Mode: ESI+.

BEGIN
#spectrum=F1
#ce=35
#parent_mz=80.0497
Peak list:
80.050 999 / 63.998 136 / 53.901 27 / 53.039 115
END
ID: Mass differences fit HCN to 53.039. Best ion formula, uncertain: C5H6N+. RT = 7.6 min

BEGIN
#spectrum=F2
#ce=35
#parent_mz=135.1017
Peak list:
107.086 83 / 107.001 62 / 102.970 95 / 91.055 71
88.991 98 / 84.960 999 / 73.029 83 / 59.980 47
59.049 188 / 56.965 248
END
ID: Best ion formula, uncertain: C6H15O3+. Some main peaks are unassigned, so the spectrum may be mixed. The spectrum may be mixed. RT = 7.6 min

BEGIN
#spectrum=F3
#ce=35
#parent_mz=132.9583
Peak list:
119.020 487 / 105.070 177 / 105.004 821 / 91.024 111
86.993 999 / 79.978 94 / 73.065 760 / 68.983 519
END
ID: Unknown. The spectrum may be mixed. RT = 7.6 min

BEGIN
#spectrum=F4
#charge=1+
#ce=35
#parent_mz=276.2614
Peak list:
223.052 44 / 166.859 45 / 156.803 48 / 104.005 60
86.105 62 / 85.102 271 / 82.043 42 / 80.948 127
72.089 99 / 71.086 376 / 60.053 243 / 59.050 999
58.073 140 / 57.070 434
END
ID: Likely formula C16H34O3 ([M+H]+, ion C16H35O3+). The selected precursor is its M+1 isotope peak. RT = 7.6 min

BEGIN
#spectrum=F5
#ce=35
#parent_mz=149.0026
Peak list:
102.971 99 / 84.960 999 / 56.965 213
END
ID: Likely inorganic or metal-containing ion. The spectrum may be mixed. RT = 7.7 min

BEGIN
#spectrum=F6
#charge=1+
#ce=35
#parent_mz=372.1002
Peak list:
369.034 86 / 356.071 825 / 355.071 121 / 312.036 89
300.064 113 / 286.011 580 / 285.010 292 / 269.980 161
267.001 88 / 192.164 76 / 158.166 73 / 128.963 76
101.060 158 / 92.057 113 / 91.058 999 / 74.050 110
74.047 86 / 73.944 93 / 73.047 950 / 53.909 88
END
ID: Small ions: 158.166 C8H20N3+, 101.060 C5H9O2+. RT = 7.6 min

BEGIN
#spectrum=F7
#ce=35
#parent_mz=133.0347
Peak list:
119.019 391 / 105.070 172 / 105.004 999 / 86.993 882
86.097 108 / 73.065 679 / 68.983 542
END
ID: Probably not a sample metabolite as such: magnesium adduct ion, MgC3H9O4+. The spectrum may be mixed. RT = 7.6 min

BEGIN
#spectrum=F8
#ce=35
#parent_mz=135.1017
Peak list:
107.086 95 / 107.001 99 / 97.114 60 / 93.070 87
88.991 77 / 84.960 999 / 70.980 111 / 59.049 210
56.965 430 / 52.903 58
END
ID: Best ion formula, uncertain: C6H15O3+. Some main peaks are unassigned, so the spectrum may be mixed. The spectrum may be mixed. RT = 7.7 min

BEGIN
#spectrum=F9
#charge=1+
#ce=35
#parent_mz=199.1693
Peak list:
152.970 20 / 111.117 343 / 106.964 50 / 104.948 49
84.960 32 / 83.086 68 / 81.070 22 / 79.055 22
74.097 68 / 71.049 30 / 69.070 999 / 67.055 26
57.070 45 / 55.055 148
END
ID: Likely formula C12H22O2 ([M+H]+, ion C12H23O2+). RT = 7.6 min

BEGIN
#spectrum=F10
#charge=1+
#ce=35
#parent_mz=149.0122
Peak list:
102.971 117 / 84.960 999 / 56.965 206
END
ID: Probably not a sample metabolite as such: calcium adduct ion, CaC3H9O4+. RT = 7.6 min

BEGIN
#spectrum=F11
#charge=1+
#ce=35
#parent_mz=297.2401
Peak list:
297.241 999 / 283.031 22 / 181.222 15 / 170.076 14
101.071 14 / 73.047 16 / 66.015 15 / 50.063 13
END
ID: Likely siloxane background ion. A better scan would help confirm this. RT = 7.6 min

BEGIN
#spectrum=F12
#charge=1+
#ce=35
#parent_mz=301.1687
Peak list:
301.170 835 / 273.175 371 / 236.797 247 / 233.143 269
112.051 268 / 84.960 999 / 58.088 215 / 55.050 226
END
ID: Mass differences fit CO to 273.175. Small ions: 112.051 C4H6N3O+. RT = 7.6 min

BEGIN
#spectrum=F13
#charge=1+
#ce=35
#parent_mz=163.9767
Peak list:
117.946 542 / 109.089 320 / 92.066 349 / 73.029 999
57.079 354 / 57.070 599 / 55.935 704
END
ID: Probably not a sample metabolite as such: iron adduct ion, FeC3H8O4+. A better scan would help confirm this. RT = 7.6 min

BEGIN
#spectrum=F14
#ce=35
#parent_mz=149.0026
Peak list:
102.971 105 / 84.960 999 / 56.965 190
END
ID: Probably not a sample metabolite as such: calcium adduct ion, CaC5H5N2O+. The spectrum may be mixed. RT = 7.6 min

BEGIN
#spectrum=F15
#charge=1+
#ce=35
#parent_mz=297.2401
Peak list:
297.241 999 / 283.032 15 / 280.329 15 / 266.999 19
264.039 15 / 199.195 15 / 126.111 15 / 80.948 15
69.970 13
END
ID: Likely siloxane background ion. A better scan would help confirm this. RT = 7.5 min

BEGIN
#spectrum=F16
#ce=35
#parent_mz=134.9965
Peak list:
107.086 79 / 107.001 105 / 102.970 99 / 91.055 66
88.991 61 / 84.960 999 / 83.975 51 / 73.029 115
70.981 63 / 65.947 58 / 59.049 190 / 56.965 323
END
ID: Likely metal adduct ion. The spectrum may be mixed. RT = 7.6 min

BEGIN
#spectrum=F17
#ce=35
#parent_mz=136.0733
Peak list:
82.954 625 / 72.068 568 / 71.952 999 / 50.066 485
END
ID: Best ion formula, uncertain: C6H11NNaO+. RT = 7.6 min

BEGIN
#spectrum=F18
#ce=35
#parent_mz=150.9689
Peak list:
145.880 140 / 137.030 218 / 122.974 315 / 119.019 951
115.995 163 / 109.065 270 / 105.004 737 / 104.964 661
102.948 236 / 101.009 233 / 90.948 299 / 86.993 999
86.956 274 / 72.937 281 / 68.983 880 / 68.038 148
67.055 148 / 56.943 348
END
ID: Probably not a sample metabolite as such: iron adduct ion, FeC2H7O4+. RT = 7.6 min

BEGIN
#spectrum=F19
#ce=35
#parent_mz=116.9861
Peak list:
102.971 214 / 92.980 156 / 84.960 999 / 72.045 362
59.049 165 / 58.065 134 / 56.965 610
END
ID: Likely inorganic or metal-containing ion. RT = 7.6 min

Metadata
Organism or sample type: Vibrio cholerae
Acquired on: Thermo Fusion Orbitrap
Strain: N16961 background
Material: bacterial cells
Method: rp pos
Run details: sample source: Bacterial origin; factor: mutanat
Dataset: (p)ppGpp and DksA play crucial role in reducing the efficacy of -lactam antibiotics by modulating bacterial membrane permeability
